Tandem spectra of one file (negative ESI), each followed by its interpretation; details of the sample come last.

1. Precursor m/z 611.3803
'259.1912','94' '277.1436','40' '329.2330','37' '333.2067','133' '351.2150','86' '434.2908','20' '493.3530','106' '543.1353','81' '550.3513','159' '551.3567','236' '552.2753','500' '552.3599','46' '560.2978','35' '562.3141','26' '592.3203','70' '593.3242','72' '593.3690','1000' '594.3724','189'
Tentative composition C33H55O10-. A better scan would help confirm this. Estimated probability 0.78. Energy setting: 35.
Assigned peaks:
  259.1912 = C14H27O4-
  277.1436 = C16H21O4-
  333.2067 = C20H29O4-
  493.3530 = C29H49O6-
  550.3513 = C31H50O8-•
  593.3690 = C33H53O9- (H2O lost)

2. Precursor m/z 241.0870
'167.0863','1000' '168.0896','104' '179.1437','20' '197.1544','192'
Tentative composition C15H13O3-. Estimated probability 0.63. Energy setting: 35.
Assigned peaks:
  167.0863 = C13H11- (C2H2O3 lost)

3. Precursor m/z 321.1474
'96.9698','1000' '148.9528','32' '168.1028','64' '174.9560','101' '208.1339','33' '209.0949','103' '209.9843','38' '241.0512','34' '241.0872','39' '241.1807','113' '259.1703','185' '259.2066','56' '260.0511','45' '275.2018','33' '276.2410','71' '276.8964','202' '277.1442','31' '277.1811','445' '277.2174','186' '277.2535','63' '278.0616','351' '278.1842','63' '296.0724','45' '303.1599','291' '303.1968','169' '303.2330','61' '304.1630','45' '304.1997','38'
C14H26O6P-; most likely C14H27O6P as [M-H]-. No structure assigned. Some main peaks are unassigned, so the spectrum may be mixed. Energy setting: 35.

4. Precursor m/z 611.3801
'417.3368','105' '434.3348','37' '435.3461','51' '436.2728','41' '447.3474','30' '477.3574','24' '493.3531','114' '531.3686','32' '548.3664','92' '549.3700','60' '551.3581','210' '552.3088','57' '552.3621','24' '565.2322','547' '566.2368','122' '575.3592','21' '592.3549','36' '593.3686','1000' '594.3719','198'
Tentative composition C33H55O10-. Estimated probability 0.66. Energy setting: 35.
Assigned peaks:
  417.3368 = C27H45O3-
  493.3531 = C29H49O6-
  551.3581 = C31H51O8- (C2H4O2 lost)
  593.3686 = C33H53O9- (H2O lost)

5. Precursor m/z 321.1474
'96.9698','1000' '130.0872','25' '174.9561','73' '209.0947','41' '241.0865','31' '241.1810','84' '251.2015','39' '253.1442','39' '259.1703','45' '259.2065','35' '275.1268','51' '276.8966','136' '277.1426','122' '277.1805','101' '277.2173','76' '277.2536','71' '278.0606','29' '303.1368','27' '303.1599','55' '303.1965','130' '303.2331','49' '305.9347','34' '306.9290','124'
C14H26O6P-; most likely C14H27O6P as [M-H]-. No structure assigned. Estimated probability 0.81. Energy setting: 35.
Assigned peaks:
  96.9698 = H2O4P-
  209.0947 = C8H18O4P-
  241.1810 = C14H25O3- (HPO3 lost)

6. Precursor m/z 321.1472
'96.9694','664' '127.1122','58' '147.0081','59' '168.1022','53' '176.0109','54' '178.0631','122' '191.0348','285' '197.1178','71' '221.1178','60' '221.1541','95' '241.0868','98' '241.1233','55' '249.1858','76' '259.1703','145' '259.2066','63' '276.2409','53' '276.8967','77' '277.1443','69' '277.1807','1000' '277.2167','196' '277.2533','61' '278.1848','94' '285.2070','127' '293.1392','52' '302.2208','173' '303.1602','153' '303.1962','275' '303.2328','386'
Tentative composition C14H26O6P-. A better scan would help confirm this. Some main peaks are unassigned, so the spectrum may be mixed. Energy setting: 35.

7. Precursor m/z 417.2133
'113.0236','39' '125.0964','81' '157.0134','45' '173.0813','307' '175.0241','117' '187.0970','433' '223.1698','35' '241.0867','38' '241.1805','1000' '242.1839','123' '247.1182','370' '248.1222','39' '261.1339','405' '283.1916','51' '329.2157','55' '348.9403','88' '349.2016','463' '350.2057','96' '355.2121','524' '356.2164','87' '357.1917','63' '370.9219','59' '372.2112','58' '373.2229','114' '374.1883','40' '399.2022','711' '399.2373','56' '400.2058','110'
Tentative composition C20H33O9-. Estimated probability 0.56. Energy setting: 35.
Assigned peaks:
  125.0964 = C8H13O-
  157.0134 = C6H5O5-
  173.0813 = C8H13O4-
  175.0241 = C6H7O6-
  187.0970 = C9H15O4-
  241.1805 = C14H25O3-
  247.1182 = C11H19O6-
  261.1339 = C12H21O6-
  283.1916 = C16H27O4-
  355.2121 = C19H31O6- (CH2O3 lost)
  357.1917 = C18H29O7- (C2H4O2 lost)
  373.2229 = C19H33O7- (CO2 lost)
  399.2022 = C20H31O8- (H2O lost)

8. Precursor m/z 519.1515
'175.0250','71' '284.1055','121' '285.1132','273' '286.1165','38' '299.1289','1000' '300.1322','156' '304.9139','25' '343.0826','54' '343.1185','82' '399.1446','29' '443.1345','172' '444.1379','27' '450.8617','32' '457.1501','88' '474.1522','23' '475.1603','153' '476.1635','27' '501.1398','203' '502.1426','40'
Tentative composition C25H27O12-. Estimated probability 0.58. Energy setting: 35.
Assigned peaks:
  175.0250 = C6H7O6-
  284.1055 = C17H16O4-•
  285.1132 = C17H17O4-
  299.1289 = C18H19O4-
  343.0826 = C18H15O7-
  343.1185 = C19H19O6-
  443.1345 = C23H23O9- (C2H4O3 lost)
  457.1501 = C24H25O9- (CH2O3 lost)
  475.1603 = C24H27O10- (CO2 lost)
  501.1398 = C25H25O11- (H2O lost)

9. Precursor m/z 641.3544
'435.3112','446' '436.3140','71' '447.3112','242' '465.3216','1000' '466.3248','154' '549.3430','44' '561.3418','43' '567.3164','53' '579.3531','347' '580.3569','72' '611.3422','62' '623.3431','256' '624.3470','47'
Tentative composition C33H53O12-. Estimated probability 0.83. Energy setting: 35.
Assigned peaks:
  435.3112 = C26H43O5-
  447.3112 = C27H43O5-
  465.3216 = C27H45O6-
  549.3430 = C31H49O8- (C2H4O4 lost)
  561.3418 = C32H49O8- (CH4O4 lost)
  567.3164 = C30H47O10- (C3H6O2 lost)
  579.3531 = C32H51O9- (CH2O3 lost)
  611.3422 = C32H51O11- (CH2O lost)
  623.3431 = C33H51O11- (H2O lost)

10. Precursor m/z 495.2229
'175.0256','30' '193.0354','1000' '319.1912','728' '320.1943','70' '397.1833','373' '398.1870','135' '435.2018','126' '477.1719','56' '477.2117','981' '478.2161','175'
Tentative composition C25H35O10-. Estimated probability 0.65. Energy setting: 35.
Assigned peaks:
  193.0354 = C6H9O7-
  319.1912 = C19H27O4-
  435.2018 = C23H31O8- (C2H4O2 lost)
  477.2117 = C25H33O9- (H2O lost)

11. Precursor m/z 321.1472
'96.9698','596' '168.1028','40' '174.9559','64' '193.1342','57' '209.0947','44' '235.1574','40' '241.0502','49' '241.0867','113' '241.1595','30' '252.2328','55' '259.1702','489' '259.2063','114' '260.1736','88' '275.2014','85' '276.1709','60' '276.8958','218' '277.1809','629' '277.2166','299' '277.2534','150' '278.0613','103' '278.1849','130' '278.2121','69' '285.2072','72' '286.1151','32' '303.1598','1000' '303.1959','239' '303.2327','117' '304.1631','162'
C14H26O6P-; most likely C14H27O6P as [M-H]-. No structure assigned. Some main peaks are unassigned, so the spectrum may be mixed. Energy setting: 35.

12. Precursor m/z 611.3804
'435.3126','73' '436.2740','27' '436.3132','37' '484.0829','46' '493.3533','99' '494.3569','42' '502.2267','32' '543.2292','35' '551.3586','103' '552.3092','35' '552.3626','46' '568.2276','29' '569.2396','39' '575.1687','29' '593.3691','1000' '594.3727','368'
Tentative composition C33H55O10-. Estimated probability 0.80. Energy setting: 35.
Assigned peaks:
  435.3126 = C26H43O5-
  493.3533 = C29H49O6-
  551.3586 = C31H51O8- (C2H4O2 lost)
  593.3691 = C33H53O9- (H2O lost)

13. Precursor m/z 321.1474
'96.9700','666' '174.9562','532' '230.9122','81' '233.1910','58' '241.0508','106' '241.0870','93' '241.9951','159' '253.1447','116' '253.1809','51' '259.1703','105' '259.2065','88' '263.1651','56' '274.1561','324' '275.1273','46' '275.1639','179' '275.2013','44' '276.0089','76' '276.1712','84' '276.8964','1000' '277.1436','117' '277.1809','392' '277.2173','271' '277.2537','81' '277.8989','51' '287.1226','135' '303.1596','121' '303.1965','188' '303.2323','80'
C14H26O6P-; most likely C14H27O6P as [M-H]-. No structure assigned. Some main peaks are unassigned, so the spectrum may be mixed. Energy setting: 35.

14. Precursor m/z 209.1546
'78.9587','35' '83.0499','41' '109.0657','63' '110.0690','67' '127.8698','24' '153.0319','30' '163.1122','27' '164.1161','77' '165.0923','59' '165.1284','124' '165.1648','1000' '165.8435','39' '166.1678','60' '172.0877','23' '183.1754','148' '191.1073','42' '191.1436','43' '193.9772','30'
C13H21O2-; most likely C13H22O2 as [M-H]-. No structure assigned. Estimated probability 0.84. Energy setting: 35.
Assigned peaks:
  83.0499 = C5H7O-
  109.0657 = C7H9O-
  165.0923 = C10H13O2- (C3H8 lost)
  165.1284 = C11H17O- (C2H4O lost)
  165.1648 = C12H21- (CO2 lost)
  191.1436 = C13H19O- (H2O lost)

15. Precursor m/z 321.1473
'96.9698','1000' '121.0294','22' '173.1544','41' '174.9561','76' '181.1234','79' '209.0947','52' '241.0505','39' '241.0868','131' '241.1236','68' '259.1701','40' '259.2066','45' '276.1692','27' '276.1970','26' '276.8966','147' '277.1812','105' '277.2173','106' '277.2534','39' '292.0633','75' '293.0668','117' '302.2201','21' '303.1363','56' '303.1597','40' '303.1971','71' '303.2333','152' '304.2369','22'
C14H26O6P-; most likely C14H27O6P as [M-H]-. No structure assigned. Estimated probability 0.81. Energy setting: 35.
Assigned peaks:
  96.9698 = H2O4P-
  173.1544 = C10H21O2-
  181.1234 = C11H17O2-
  209.0947 = C8H18O4P-
  303.1363 = C14H24O5P- (H2O lost)

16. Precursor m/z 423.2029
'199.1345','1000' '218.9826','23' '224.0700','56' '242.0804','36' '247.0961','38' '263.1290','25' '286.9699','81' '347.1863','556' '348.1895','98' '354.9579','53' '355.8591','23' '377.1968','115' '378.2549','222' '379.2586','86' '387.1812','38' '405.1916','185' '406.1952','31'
Tentative composition C22H31O8-. Estimated probability 0.90. Energy setting: 35.
Assigned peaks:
  199.1345 = C11H19O3-
  347.1863 = C20H27O5- (C2H4O3 lost)
  377.1968 = C21H29O6- (CH2O2 lost)
  405.1916 = C22H29O7- (H2O lost)

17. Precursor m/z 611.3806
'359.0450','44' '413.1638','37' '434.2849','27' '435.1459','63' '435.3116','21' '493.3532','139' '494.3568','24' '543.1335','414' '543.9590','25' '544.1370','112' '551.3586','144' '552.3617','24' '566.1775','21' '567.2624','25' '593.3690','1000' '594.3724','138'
Tentative composition C33H55O10-. Estimated probability 0.57. Energy setting: 35.
Assigned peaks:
  493.3532 = C29H49O6-
  551.3586 = C31H51O8- (C2H4O2 lost)
  593.3690 = C33H53O9- (H2O lost)

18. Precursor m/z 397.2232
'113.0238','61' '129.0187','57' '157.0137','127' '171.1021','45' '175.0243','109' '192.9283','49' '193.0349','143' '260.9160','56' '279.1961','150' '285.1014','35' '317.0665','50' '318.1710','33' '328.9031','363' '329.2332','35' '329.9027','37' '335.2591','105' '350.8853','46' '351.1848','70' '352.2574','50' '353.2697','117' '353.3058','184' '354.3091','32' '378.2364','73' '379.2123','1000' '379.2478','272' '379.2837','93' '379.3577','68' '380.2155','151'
Tentative composition C21H33O7-. Estimated probability 0.81. Energy setting: 35.
Assigned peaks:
  113.0238 = C5H5O3-
  129.0187 = C5H5O4-
  157.0137 = C6H5O5-
  171.1021 = C9H15O3-
  175.0243 = C6H7O6-
  193.0349 = C6H9O7-
  279.1961 = C17H27O3-
  379.2123 = C21H31O6- (H2O lost)

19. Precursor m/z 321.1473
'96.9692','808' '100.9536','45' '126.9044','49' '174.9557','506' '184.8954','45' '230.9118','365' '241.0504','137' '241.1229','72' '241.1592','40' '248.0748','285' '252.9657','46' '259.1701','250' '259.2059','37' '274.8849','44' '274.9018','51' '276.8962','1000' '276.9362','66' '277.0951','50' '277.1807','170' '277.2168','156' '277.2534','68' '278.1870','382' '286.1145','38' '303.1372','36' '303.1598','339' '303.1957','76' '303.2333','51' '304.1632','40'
C14H26O6P-; most likely C14H27O6P as [M-H]-. No structure assigned. Some main peaks are unassigned, so the spectrum may be mixed. Energy setting: 35.
